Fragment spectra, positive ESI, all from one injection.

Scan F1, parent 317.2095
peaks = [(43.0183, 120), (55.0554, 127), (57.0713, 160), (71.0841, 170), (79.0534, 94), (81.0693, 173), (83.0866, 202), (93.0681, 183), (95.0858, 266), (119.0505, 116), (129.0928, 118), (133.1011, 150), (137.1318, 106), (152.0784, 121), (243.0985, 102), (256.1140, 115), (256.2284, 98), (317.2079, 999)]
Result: Fragments with one fitting formula: 137.1318 C10H17+, 133.1011 C10H13+, 95.0858 C7H11+, 81.0693 C6H9+, 71.0841 C5H11+, 55.0554 C4H7+, 43.0183 C2H3O+.

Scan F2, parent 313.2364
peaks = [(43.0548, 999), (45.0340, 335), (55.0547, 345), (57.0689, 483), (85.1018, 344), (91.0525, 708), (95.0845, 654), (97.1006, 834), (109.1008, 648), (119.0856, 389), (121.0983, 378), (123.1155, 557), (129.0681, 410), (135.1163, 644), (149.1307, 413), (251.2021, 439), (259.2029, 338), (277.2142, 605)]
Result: Losses from the precursor: 2 H2O to 277.2142, 3 H2O to 259.2029. Fragments with one fitting formula: 135.1163 C10H15+, 109.1008 C8H13+, 97.1006 C7H13+, 85.1018 C6H13+, 57.0689 C4H9+, 55.0547 C4H7+, 45.0340 C2H5O+, 43.0548 C3H7+.

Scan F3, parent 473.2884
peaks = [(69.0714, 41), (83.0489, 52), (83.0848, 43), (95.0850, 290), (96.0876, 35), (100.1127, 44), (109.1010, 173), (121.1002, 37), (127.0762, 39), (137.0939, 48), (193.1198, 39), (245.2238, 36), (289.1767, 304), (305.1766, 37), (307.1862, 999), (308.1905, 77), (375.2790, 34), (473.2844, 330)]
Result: Fragments with one fitting formula: 109.1010 C8H13+, 95.0850 C7H11+.

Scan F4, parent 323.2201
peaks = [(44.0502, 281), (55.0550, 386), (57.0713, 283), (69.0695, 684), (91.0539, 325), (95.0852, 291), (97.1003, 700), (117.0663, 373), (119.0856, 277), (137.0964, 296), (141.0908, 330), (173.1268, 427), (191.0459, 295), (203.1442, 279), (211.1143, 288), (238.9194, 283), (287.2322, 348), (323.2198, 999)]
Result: Fragments with one fitting formula: 137.0964 C9H13O+, 119.0856 C9H11+, 97.1003 C7H13+, 95.0852 C7H11+, 91.0539 C7H7+, 69.0695 C5H9+, 55.0550 C4H7+, 44.0502 C2H6N+.

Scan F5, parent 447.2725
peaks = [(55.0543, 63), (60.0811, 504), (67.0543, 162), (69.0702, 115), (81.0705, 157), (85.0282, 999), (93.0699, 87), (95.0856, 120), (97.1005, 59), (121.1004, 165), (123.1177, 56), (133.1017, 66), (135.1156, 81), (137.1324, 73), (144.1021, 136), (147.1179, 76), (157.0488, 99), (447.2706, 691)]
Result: Fragments with one fitting formula: 137.1324 C10H17+, 133.1017 C10H13+, 123.1177 C9H15+, 97.1005 C7H13+, 95.0856 C7H11+, 93.0699 C7H9+, 85.0282 C4H5O2+, 81.0705 C6H9+, 69.0702 C5H9+, 67.0543 C5H7+, 60.0811 C3H10N+, 55.0543 C4H7+.

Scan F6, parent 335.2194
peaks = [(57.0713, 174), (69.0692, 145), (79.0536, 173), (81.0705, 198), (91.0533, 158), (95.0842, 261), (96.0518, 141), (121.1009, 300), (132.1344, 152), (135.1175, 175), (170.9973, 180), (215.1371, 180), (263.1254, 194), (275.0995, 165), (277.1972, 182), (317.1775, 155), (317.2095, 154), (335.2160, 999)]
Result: Ranked ion formulas (unconfirmed): C20H31O4+ (52% of fragment height). Top candidate: [M+H]+ of C20H30O4. Assuming C20H31O4+: assigned ions: 317.2095 C20H29O3+, 263.1254 C15H19O4+, 135.1175 C10H15+, 121.1009 C9H13+, 95.0842 C7H11+, 91.0533 C7H7+, 81.0705 C6H9+, 79.0536 C6H7+, 69.0692 C5H9+. Losses from the precursor: H2O to 317.2095.

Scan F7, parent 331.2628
peaks = [(61.0106, 378), (69.0692, 352, "C5H9+"), (81.0708, 556, "C6H9+"), (95.0855, 990, "C7H11+"), (98.9832, 368), (107.0847, 634, "C8H11+"), (109.1008, 627, "C8H13+"), (121.1005, 941, "C9H13+"), (133.1000, 551, "C10H13+"), (147.1164, 399, "C11H15+"), (149.1308, 999), (161.1328, 518, "C12H17+"), (163.1475, 568, "C12H19+"), (189.1602, 375), (191.1769, 385), (235.1658, 361), (299.1382, 586), (331.2618, 805, "precursor")]
Result: Ion C22H35O2+, likely [M+H]+ of C22H34O2; structure open. A better scan would help confirm this. (p = 0.76).

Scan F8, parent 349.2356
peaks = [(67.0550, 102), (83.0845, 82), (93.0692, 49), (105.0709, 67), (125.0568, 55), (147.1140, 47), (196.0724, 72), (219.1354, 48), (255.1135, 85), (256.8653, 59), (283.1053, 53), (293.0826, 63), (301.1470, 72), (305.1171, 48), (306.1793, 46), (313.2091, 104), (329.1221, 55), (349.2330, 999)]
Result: Fragments with one fitting formula: 105.0709 C8H9+, 83.0845 C6H11+, 67.0550 C5H7+.

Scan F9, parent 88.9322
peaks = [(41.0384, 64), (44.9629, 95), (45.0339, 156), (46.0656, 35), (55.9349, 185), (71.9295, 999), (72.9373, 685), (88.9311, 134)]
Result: Reads as inorganic or metal-containing ion. (p = 0.80).

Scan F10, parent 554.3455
peaks = [(86.0969, 67, "C5H12N+"), (104.1072, 799, "C5H14NO+"), (105.1107, 48), (124.9992, 31), (184.0724, 875, "C5H15NO4P+"), (185.0709, 36), (258.1097, 51, "C8H21NO6P+"), (518.3279, 30), (536.3324, 139, "C26H51NO8P+ loss of H2O"), (554.3432, 999, "precursor")]
Result: Tentatively the lipid PC 18:0;O (C26H52NO9P, [M+H]+). (p = 0.90).

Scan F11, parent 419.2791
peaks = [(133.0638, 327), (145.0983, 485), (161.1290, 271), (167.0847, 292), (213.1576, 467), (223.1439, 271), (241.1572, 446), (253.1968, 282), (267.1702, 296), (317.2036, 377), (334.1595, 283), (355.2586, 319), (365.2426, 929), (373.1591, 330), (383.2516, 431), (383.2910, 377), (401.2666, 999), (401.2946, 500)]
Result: Losses from the precursor: H2O to 401.2666.

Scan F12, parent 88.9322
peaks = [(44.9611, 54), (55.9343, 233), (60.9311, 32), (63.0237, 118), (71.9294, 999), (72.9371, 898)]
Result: Reads as inorganic or metal-containing ion. (p = 0.80).

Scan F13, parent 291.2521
peaks = [(43.0547, 213, "C3H7+"), (45.0342, 999, "C2H5O+"), (55.0540, 47, "C4H7+"), (57.0705, 517, "C4H9+"), (71.0860, 183, "C5H11+"), (83.0855, 54, "C6H11+"), (85.0647, 49, "C5H9O+"), (85.1013, 137, "C6H13+"), (89.0598, 560), (95.0855, 49, "C7H11+"), (96.0440, 35), (151.0946, 41), (161.1300, 38), (189.0714, 31), (217.1499, 31), (219.1715, 174), (270.0221, 32)]
Result: [M+H]+ of C16H34O4; a weak lead is 2-[2-(2-decoxyethoxy)ethoxy]ethanol, CCCCCCCCCCOCCOCCOCCO or something close to it. Likely class: Organooxygen compounds. (p = 0.70).
Possible structures for C16H34O4 [M+H]+ (probability): 0.70 2-[2-(2-decoxyethoxy)ethoxy]ethanol, CCCCCCCCCCOCCOCCOCCO; 0.30 not listed

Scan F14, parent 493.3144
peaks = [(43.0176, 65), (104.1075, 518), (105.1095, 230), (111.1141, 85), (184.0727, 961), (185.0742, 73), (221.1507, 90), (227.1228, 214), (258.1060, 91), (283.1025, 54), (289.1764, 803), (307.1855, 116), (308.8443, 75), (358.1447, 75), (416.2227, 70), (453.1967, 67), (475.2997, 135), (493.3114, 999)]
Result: Fragments with one fitting formula: 104.1075 C5H14NO+, 43.0176 C2H3O+.

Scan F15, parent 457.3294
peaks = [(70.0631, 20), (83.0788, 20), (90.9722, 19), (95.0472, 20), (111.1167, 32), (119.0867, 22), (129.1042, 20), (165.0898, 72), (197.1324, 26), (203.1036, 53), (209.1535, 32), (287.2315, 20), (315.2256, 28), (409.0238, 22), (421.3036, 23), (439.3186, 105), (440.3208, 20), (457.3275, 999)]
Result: Ranked ion formulas (unconfirmed): C24H45N2O6+ (66% of fragment height). Losses from the precursor: H2O to 439.3186. Fragments with one fitting formula: 111.1167 C8H15+.

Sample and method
Organism or sample type: Homo sapiens
Mass spectrometer: 6545 Q-TOF LC/MS
Study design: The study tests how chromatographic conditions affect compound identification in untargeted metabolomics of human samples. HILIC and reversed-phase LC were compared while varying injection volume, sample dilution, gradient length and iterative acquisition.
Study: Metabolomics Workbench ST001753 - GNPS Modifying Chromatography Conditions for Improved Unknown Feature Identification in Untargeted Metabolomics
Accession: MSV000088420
